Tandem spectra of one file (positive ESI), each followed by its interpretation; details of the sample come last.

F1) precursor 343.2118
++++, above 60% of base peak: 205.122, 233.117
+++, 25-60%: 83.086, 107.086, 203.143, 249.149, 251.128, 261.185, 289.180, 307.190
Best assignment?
Best ion formula, uncertain: C18H31O6+. (p = 0.81). Elutes at 5.7 min.
Annotated peaks: 307.190 C18H27O4+; 289.180 C18H25O3+; 261.185 C17H25O2+; 249.149 C15H21O3+; 107.086 C8H11+; 83.086 C6H11+

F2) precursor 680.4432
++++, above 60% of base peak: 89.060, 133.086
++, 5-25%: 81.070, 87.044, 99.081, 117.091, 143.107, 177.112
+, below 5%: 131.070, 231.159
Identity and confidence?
Likely formula C30H62O15 ([M+NH4]+, ion C30H66NO15+). Class: Organooxygen compounds. (p = 0.85). Elutes at 5.8 min.
Ranked candidates for C30H62O15 [M+NH4]+: CCOCCOCCOCCOCCOCCOCCOCCOCCOCCOCCOCCOCCOCCOCCO, p=0.43; OCCOCCOCCOCCOCCOCCOCCCCOCCOCCOCCOCCOCCOCCOCCO, p=0.17; none of these, p=0.40
Annotated peaks: 231.159 C12H23O4+; 177.112 C8H17O4+; 143.107 C8H15O2+; 133.086 C6H13O3+; 131.070 C6H11O3+; 117.091 C6H13O2+; 99.081 C6H11O+; 89.060 C4H9O2+; 87.044 C4H7O2+; 81.070 C6H9+

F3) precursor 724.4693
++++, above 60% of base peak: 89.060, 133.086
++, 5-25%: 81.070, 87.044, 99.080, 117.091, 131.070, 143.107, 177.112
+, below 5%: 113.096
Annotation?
Best ion formula, uncertain: C32H70NO16+. (p = 0.59). Elutes at 5.9 min.
Ranked candidates for C32H66O16 [M+NH4]+: OCCOCCOCCOCCOCCOCCOCCOCCCCOCCOCCOCCOCCOCCOCCOCCO (in silico), p=0.11; CCOCCOCCOCCOCCOCCOCCOCCOCCOCCOCCOCCOCCOCCOCCOCCO, p=0.04; none of these, p=0.85
Annotated peaks: 177.112 C8H17O4+; 143.107 C8H15O2+; 133.086 C6H13O3+; 131.070 C6H11O3+; 117.091 C6H13O2+; 113.096 C7H13O+; 99.080 C6H11O+; 89.060 C4H9O2+; 87.044 C4H7O2+; 81.070 C6H9+

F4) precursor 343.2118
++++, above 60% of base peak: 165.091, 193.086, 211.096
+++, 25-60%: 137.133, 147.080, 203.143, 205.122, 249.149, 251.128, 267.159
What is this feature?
Likely formula C18H30O6 ([M+H]+, ion C18H31O6+). (p = 0.80). Elutes at 5.9 min.
Annotated peaks: 267.159 C15H23O4+; 249.149 C15H21O3+; 211.096 C11H15O4+; 165.091 C10H13O2+; 147.080 C10H11O+; 137.133 C10H17+

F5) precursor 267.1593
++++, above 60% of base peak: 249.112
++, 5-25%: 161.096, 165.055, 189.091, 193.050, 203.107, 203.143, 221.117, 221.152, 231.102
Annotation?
Ion formula C15H23O4+; adduct and structure open. Some main peaks are unassigned, so the spectrum may be mixed. Elutes at 6.0 min.

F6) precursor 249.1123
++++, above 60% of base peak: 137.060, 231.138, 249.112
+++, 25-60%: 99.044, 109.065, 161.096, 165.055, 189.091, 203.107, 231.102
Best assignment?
Ion formula C14H17O4+; adduct and structure open. (p = 0.99). Elutes at 6.1 min.
Annotated peaks: 249.112 C14H17O4+ precursor; 231.102 C14H15O3+; 203.107 C13H15O2+; 189.091 C12H13O2+; 165.055 C9H9O3+; 161.096 C11H13O+; 137.060 C8H9O2+; 109.065 C7H9O+; 99.044 C5H7O2+

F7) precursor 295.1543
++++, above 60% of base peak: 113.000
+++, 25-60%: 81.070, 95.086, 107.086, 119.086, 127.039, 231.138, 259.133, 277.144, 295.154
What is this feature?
Ion formula C16H23O5+; adduct and structure open. (p = 0.99). Elutes at 6.3 min.
Ranked candidates for C16H22O5 [M+H]+: CC1=C(C=O)OC2OC3(C)CCC4C(C)CCC1C24OO3, p=0.10; none of these, p=0.90
Annotated peaks: 295.154 C16H23O5+ precursor; 277.144 C16H21O4+; 259.133 C16H19O3+; 231.138 C15H19O2+; 127.039 C6H7O3+; 119.086 C9H11+; 107.086 C8H11+; 95.086 C7H11+; 81.070 C6H9+

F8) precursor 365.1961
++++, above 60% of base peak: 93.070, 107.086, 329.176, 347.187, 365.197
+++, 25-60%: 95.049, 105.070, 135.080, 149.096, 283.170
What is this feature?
Likely formula C20H28O6 ([M+H]+, ion C20H29O6+). (p = 0.87). Elutes at 6.4 min.
Annotated peaks: 365.197 C20H29O6+ precursor; 347.187 C20H27O5+; 283.170 C19H23O2+; 149.096 C10H13O+; 135.080 C9H11O+; 107.086 C8H11+; 105.070 C8H9+; 95.049 C6H7O+; 93.070 C7H9+

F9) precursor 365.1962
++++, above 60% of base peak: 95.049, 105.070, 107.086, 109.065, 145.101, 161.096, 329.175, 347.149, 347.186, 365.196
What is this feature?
Likely formula C20H28O6 ([M+H]+, ion C20H29O6+). (p = 0.89). Elutes at 6.5 min.
Annotated peaks: 365.196 C20H29O6+ precursor; 347.186 C20H27O5+; 329.175 C20H25O4+; 161.096 C11H13O+; 145.101 C11H13+; 109.065 C7H9O+; 107.086 C8H11+; 105.070 C8H9+; 95.049 C6H7O+

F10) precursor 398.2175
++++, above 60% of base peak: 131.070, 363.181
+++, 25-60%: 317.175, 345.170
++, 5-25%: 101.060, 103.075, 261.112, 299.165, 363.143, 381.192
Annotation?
Likely formula C20H28O7 ([M+NH4]+, ion C20H32NO7+). This scan alone may not settle the call. (p = 0.92). Elutes at 6.6 min.
Annotated peaks: 381.192 C20H29O7+; 363.181 C20H27O6+; 345.170 C20H25O5+; 317.175 C19H25O4+; 299.165 C19H23O3+; 131.070 C6H11O3+; 103.075 C5H11O2+; 101.060 C5H9O2+

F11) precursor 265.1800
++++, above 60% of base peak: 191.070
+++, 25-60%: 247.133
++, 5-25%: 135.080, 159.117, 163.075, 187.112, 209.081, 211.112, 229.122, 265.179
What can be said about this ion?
Ion formula C16H25O3+; adduct and structure open. This scan alone may not settle the call. Some main peaks are unassigned, so the spectrum may be mixed. Elutes at 6.8 min.

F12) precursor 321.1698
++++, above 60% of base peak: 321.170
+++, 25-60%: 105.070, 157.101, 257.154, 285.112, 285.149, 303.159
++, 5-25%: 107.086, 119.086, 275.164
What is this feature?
Likely formula C18H24O5 ([M+H]+, ion C18H25O5+). (p = 0.86). Elutes at 6.9 min.
Annotated peaks: 321.170 C18H25O5+ precursor; 303.159 C18H23O4+; 285.149 C18H21O3+; 275.164 C17H23O3+; 257.154 C17H21O2+; 157.101 C12H13+; 119.086 C9H11+; 107.086 C8H11+; 105.070 C8H9+

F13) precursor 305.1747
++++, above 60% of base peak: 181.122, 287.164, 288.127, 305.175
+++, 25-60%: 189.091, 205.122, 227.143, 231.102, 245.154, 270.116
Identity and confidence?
Ion formula C18H25O4+; adduct and structure open. (p = 1.00). Elutes at 6.9 min.
Annotated peaks: 305.175 C18H25O4+ precursor; 287.164 C18H23O3+; 245.154 C16H21O2+; 231.102 C14H15O3+; 227.143 C16H19O+; 205.122 C13H17O2+; 189.091 C12H13O2+; 181.122 C11H17O2+

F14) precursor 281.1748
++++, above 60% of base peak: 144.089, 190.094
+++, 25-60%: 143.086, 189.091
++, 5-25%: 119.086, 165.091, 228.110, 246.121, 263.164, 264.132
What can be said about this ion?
Likely formula C16H24O4 ([M+H]+, ion C16H25O4+). Some main peaks are unassigned, so the spectrum may be mixed. Elutes at 6.9 min.

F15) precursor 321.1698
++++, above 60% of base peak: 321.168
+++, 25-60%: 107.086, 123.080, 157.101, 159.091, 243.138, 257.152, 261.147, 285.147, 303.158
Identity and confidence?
Ion formula C18H25O5+; adduct and structure open. (p = 0.99). Elutes at 7.0 min.
Annotated peaks: 321.168 C18H25O5+ precursor; 243.138 C16H19O2+; 157.101 C12H13+; 123.080 C8H11O+; 107.086 C8H11+

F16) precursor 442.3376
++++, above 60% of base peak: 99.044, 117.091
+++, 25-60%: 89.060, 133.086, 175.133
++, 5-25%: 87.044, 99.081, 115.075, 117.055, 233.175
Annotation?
[M+NH4]+ of C21H44O8; a weak lead is PPG (7), CC(O)COC(C)COC(C)COC(C)COC(C)COC(C)COC(C)CO or something close to it. (p = 0.56). Elutes at 7.2 min.
Annotated peaks: 233.175 C12H25O4+; 175.133 C9H19O3+; 133.086 C6H13O3+; 117.091 C6H13O2+; 117.055 C5H9O3+; 115.075 C6H11O2+; 99.081 C6H11O+; 99.044 C5H7O2+; 89.060 C4H9O2+; 87.044 C4H7O2+

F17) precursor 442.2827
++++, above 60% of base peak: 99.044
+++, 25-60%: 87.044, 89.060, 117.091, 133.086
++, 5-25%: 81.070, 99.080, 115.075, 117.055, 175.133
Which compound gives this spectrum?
Best ion formula, uncertain: C20H44NO7S+. Another ion of the same compound would help confirm this. (p = 0.54). Elutes at 7.3 min.
Annotated peaks: 175.133 C9H19O3+; 133.086 C6H13O3+; 117.091 C6H13O2+; 117.055 C5H9O3+; 115.075 C6H11O2+; 99.080 C6H11O+; 99.044 C5H7O2+; 89.060 C4H9O2+; 87.044 C4H7O2+; 81.070 C6H9+

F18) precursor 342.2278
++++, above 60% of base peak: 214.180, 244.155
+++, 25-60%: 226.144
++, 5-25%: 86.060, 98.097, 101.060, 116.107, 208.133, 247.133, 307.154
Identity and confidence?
Best ion formula, uncertain: C18H32NO5+. (p = 0.61). Elutes at 7.4 min.
Annotated peaks: 247.133 C15H19O3+; 244.155 C12H22NO4+; 226.144 C12H20NO3+; 214.180 C12H24NO2+; 208.133 C12H18NO2+; 116.107 C6H14NO+; 101.060 C5H9O2+; 98.097 C6H12N+; 86.060 C4H8NO+

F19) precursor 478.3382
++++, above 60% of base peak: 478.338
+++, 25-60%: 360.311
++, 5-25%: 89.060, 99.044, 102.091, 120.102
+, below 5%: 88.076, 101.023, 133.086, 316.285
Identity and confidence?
Best ion formula, uncertain: C24H48NO8+. Another ion of the same compound would help confirm this. (p = 0.69). Elutes at 7.4 min.
Annotated peaks: 478.338 C24H48NO8+ precursor; 360.311 C20H42NO4+; 316.285 C18H38NO3+; 133.086 C6H13O3+; 120.102 C5H14NO2+; 102.091 C5H12NO+; 101.023 C4H5O3+; 99.044 C5H7O2+; 89.060 C4H9O2+; 88.076 C4H10NO+

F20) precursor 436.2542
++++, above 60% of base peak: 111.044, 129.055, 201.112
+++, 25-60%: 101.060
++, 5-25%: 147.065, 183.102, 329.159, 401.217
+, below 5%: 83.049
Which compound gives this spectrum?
Tentatively (AA-BD)2 linear, O=C(O)CCCCC(=O)OCCCCOC(=O)CCCCC(=O)OCCCCO (C20H34O9, [M+NH4]+). Class: Hydroxy acids and derivatives. (p = 0.63). Elutes at 7.5 min.
Ranked candidates for C20H34O9 [M+NH4]+: (AA-BD)2 linear, O=C(O)CCCCC(=O)OCCCCOC(=O)CCCCC(=O)OCCCCO, p=0.63; none of these, p=0.37
Annotated peaks: 401.217 C20H33O8+; 201.112 C10H17O4+; 183.102 C10H15O3+; 147.065 C6H11O4+; 129.055 C6H9O3+; 111.044 C6H7O2+; 101.060 C5H9O2+; 83.049 C5H7O+

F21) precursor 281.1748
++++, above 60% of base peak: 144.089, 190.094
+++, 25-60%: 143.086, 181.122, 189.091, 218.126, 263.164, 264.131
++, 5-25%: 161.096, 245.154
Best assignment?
Likely formula C16H24O4 ([M+H]+, ion C16H25O4+). (p = 0.84). Elutes at 7.6 min.
Annotated peaks: 263.164 C16H23O3+; 245.154 C16H21O2+; 181.122 C11H17O2+; 161.096 C11H13O+; 143.086 C11H11+

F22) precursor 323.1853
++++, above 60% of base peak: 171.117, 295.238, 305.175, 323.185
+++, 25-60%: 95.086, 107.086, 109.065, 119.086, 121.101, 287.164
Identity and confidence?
Ion formula C18H27O5+; adduct and structure open. (p = 0.99). Elutes at 7.6 min.
Ranked candidates for C18H26O5 [M+H]+: C=CCCC1C(=O)OC2OC3(C)CCC4C(C)CCC1C24OO3, p=0.17; C=C1COC2OC3OC4(C)CCC5C(C)CCC(C12C)C35OO4, p=0.04; none of these, p=0.79
Annotated peaks: 323.185 C18H27O5+ precursor; 305.175 C18H25O4+; 287.164 C18H23O3+; 171.117 C13H15+; 121.101 C9H13+; 119.086 C9H11+; 109.065 C7H9O+; 107.086 C8H11+; 95.086 C7H11+

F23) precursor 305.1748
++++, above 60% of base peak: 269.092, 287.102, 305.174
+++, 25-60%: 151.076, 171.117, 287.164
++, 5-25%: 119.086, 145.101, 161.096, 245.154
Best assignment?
Ion formula C18H25O4+; adduct and structure open. (p = 1.00). Elutes at 7.7 min.
Annotated peaks: 305.174 C18H25O4+ precursor; 287.164 C18H23O3+; 245.154 C16H21O2+; 171.117 C13H15+; 161.096 C11H13O+; 151.076 C9H11O2+; 145.101 C11H13+; 119.086 C9H11+

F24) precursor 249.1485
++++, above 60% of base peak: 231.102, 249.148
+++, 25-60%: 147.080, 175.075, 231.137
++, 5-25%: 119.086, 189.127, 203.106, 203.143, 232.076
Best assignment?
Likely formula C15H20O3 ([M+H]+, ion C15H21O3+). (p = 0.77). Elutes at 7.7 min.
Annotated peaks: 249.148 C15H21O3+ precursor; 203.143 C14H19O+; 203.106 C13H15O2+; 189.127 C13H17O+; 175.075 C11H11O2+; 147.080 C10H11O+; 119.086 C9H11+

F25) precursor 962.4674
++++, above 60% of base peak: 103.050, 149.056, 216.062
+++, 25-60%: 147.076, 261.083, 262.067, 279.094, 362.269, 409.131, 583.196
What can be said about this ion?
Small ions: 147.076 C5H11N2O3+, 103.050 C3H7N2O2+. Elutes at 7.7 min.

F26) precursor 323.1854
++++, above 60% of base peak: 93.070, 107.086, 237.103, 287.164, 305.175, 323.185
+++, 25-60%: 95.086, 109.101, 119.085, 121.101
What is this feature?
Likely formula C18H26O5 ([M+H]+, ion C18H27O5+). (p = 0.84). Elutes at 7.8 min.
Ranked candidates for C18H26O5 [M+H]+: CC=CCC1C(=O)OC2OC3(C)CCC4C(C)CCC1C24OO3, p=0.19; C=C1COC2OC3OC4(C)CCC5C(C)CCC(C12C)C35OO4, p=0.05; Barbacenic acid, CC1(CC(=O)O)C(=O)CCC2(C)C1CCC1(O)C(=O)CCC12C, p=0.04; CC1=C2CC3(C)C(C)CCC4OC(=O)CC1OC2(CO)CC43O, p=0.04; none of these, p=0.68
Annotated peaks: 323.185 C18H27O5+ precursor; 305.175 C18H25O4+; 287.164 C18H23O3+; 121.101 C9H13+; 119.085 C9H11+; 109.101 C8H13+; 107.086 C8H11+; 95.086 C7H11+; 93.070 C7H9+

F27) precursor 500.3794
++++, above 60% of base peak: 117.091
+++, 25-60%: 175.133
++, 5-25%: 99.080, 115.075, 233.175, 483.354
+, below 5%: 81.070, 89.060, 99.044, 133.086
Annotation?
Likely PPG (8), CC(O)COC(C)COC(C)COC(C)COC(C)COC(C)COC(C)COC(C)CO (C24H50O9, [M+NH4]+). Class: Organooxygen compounds. (p = 0.74). Elutes at 7.8 min.
Ranked candidates for C24H50O9 [M+NH4]+: PPG (8), CC(O)COC(C)COC(C)COC(C)COC(C)COC(C)COC(C)COC(C)CO, p=0.74; OCCCOCCCOCCCOCCCOCCCOCCCOCCCOCCCO, p=0.05; CC(O)COC(C)COC(C)COC(C)COCC(C)OCC(C)OCC(C)OCC(C)O, p=0.04; none of these, p=0.17
Annotated peaks: 483.354 C24H51O9+; 233.175 C12H25O4+; 175.133 C9H19O3+; 133.086 C6H13O3+; 117.091 C6H13O2+; 115.075 C6H11O2+; 99.080 C6H11O+; 99.044 C5H7O2+; 89.060 C4H9O2+ (piece *COC(C)CO); 81.070 C6H9+

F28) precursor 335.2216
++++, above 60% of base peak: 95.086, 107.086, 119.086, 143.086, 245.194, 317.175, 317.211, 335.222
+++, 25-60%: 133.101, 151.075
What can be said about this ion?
Likely formula C20H30O4 ([M+H]+, ion C20H31O4+). (p = 0.72). Elutes at 7.8 min.
Ranked candidates for C20H30O4 [M+H]+: trochelioid B, CC1=CCCC(C)(O)C(O)CCC(C)=CC2OC(=O)C(C)=C2CC1, p=0.06; C=C1CCC2(O)C(=C)COC2C=C(C)CCC2OC1CCC2(C)O, p=0.04; none of these, p=0.90
Annotated peaks: 335.222 C20H31O4+ precursor; 317.211 C20H29O3+; 151.075 C9H11O2+; 143.086 C11H11+; 133.101 C10H13+; 119.086 C9H11+; 107.086 C8H11+; 95.086 C7H11+

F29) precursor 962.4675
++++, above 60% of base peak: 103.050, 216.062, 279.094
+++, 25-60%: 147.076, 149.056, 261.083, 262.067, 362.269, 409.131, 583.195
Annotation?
Small ions: 147.076 C5H11N2O3+, 103.050 C3H7N2O2+. Elutes at 7.9 min.

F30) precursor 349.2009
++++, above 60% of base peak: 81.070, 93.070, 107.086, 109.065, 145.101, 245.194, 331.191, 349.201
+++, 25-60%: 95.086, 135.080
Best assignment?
Likely formula C20H28O5 ([M+H]+, ion C20H29O5+). (p = 0.87). Elutes at 7.9 min.
Annotated peaks: 349.201 C20H29O5+ precursor; 331.191 C20H27O4+; 145.101 C11H13+; 135.080 C9H11O+; 109.065 C7H9O+; 107.086 C8H11+; 95.086 C7H11+; 93.070 C7H9+; 81.070 C6H9+

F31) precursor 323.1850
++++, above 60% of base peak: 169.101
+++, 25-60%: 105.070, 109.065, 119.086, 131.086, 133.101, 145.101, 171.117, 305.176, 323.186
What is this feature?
Likely formula C18H26O5 ([M+H]+, ion C18H27O5+). (p = 0.88). Elutes at 7.9 min.
Annotated peaks: 323.186 C18H27O5+ precursor; 171.117 C13H15+; 169.101 C13H13+; 145.101 C11H13+; 133.101 C10H13+; 131.086 C10H11+; 119.086 C9H11+; 109.065 C7H9O+; 105.070 C8H9+

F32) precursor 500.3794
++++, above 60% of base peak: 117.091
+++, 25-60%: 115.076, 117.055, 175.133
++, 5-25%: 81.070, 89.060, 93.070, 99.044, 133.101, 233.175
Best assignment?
Likely PPG (8), CC(O)COC(C)COC(C)COC(C)COC(C)COC(C)COC(C)COC(C)CO or a close isomer (C24H50O9, [M+NH4]+). Class: Organooxygen compounds. (p = 0.77). Elutes at 8.0 min.
Ranked candidates for C24H50O9 [M+NH4]+: PPG (8), CC(O)COC(C)COC(C)COC(C)COC(C)COC(C)COC(C)COC(C)CO, p=0.28; none of these, p=0.72
Annotated peaks: 233.175 C12H25O4+; 175.133 C9H19O3+; 133.101 C10H13+; 117.091 C6H13O2+; 117.055 C5H9O3+; 115.076 C6H11O2+; 99.044 C5H7O2+; 93.070 C7H9+; 89.060 C4H9O2+; 81.070 C6H9+

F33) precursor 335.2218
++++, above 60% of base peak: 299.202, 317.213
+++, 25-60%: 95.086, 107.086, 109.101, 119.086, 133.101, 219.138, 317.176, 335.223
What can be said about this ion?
Ion formula C20H31O4+; adduct and structure open. (p = 1.00). Elutes at 8.1 min.
Annotated peaks: 335.223 C20H31O4+ precursor; 299.202 C20H27O2+; 219.138 C14H19O2+; 133.101 C10H13+; 119.086 C9H11+; 109.101 C8H13+; 107.086 C8H11+; 95.086 C7H11+

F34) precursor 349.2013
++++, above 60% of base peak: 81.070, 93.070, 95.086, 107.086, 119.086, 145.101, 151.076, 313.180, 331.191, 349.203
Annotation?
Likely formula C20H28O5 ([M+H]+, ion C20H29O5+). (p = 0.88). Elutes at 8.1 min.
Annotated peaks: 349.203 C20H29O5+ precursor; 331.191 C20H27O4+; 313.180 C20H25O3+; 151.076 C9H11O2+; 145.101 C11H13+; 119.086 C9H11+; 107.086 C8H11+; 95.086 C7H11+; 93.070 C7H9+; 81.070 C6H9+

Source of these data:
Source given for the study: environmental samples
Acquired on: Q Exactive
Study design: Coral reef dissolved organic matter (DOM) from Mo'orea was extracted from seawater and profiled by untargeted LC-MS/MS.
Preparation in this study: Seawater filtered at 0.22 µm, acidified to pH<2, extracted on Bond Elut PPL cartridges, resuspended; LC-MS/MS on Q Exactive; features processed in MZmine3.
Setting: coral reef, Mo'orea
Material: seawater DOM (PPL extract)
Method: Q Exactive LC-MS/MS, PPL extract
Study: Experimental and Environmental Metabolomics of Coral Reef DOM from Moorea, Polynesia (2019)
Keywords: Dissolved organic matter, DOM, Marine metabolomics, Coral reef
